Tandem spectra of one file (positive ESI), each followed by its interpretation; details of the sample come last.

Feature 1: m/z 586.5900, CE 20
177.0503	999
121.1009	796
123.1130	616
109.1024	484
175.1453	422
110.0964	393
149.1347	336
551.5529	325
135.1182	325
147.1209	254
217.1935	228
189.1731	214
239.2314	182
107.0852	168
Fragments with one fitting formula: 110.0964 C7H12N+, 109.1024 C8H13+. RT 6.4 min.

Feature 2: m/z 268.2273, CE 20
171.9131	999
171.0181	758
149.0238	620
Tentative composition C16H30NO2+. Much of the strong signal is not assigned to this ion. RT 6.5 min.

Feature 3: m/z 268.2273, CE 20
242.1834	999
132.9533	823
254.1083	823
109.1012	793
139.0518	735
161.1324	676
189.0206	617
Tentative composition C16H30NO2+. Much of the strong signal is not assigned to this ion. RT 6.5 min.

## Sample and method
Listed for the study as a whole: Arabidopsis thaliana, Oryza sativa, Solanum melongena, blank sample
MS platform: Waters XEVO-G2QTOF
Title: A lipidome atlas in MS-DIAL 4 (Plants study)
Accession: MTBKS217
